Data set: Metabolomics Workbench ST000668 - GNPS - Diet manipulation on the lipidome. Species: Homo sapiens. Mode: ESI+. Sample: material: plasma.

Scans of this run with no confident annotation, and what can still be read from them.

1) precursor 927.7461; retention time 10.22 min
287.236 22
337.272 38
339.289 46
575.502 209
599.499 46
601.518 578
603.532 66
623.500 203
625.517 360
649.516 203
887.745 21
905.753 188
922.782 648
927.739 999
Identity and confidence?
Ion formula C59H100NaO6+; adduct and structure open. Another ion of the same compound would help confirm this.

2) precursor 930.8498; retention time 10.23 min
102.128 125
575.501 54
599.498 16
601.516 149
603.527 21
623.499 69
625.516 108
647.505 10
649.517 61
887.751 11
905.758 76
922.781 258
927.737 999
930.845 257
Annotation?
Tentative composition C59H112NO6+. A better scan would help confirm this. Much of the strong signal is not assigned to this ion.

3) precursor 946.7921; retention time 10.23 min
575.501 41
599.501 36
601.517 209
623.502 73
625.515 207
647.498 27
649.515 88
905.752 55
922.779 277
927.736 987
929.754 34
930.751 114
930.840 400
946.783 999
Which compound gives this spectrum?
Ion formula C61H104NO6+; adduct and structure open.

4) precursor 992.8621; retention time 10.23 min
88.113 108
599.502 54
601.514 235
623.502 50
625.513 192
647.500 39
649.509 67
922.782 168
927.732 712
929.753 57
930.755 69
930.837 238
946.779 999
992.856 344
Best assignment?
Tentative composition C64H114NO6+. Much of the strong signal is not assigned to this ion.

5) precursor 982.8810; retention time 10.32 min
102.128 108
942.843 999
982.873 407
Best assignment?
Tentative composition C63H116NO6+. Class: Glycerolipids.

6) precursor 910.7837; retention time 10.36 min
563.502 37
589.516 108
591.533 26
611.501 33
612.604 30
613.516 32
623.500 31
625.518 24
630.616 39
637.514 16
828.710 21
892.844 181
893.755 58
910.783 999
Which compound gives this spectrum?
Losses from the precursor: NH3 to 893.755. Ion formula C58H104NO6+; adduct and structure open.

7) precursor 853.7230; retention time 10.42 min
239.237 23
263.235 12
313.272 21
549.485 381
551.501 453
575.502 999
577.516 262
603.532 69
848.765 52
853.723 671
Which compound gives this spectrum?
Tentative composition C53H98NaO6+.

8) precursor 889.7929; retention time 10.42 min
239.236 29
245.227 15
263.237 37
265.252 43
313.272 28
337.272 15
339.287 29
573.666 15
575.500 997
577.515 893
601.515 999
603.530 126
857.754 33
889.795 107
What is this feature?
Tentative composition C55H105N2O6+. Another ion of the same compound would help confirm this.

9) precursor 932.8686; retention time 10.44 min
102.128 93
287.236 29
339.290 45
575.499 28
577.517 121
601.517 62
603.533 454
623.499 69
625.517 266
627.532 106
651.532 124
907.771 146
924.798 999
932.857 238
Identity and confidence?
Ion formula C59H114NO6+; adduct and structure open. Much of the strong signal is not assigned to this ion.

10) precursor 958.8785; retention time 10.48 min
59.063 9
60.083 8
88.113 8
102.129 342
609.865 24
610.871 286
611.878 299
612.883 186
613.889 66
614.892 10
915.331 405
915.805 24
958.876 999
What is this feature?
Ion formula C61H116NO6+; adduct and structure open. A better scan would help confirm this.

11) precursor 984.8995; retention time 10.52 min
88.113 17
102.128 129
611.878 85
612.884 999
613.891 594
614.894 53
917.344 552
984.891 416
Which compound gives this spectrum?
Tentative composition C63H118NO6+. A better scan would help confirm this.

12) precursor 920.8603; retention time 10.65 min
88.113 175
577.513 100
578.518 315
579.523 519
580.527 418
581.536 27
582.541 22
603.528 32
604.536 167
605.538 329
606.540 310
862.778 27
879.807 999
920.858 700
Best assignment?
Tentative composition C58H114NO6+. A better scan would help confirm this.

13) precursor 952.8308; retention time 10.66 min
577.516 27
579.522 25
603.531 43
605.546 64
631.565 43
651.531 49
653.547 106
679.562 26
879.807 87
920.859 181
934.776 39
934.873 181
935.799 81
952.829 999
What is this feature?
Losses from the precursor: NH3 to 935.799. Ion formula C61H110NO6+; adduct and structure open.

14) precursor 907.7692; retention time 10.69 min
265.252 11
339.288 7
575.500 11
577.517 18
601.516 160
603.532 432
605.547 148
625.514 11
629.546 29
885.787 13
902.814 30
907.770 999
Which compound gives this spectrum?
Tentative composition C57H104NaO6+.

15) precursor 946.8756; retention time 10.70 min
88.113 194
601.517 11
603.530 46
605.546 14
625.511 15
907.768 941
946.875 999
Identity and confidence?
Tentative composition C60H116NO6+.
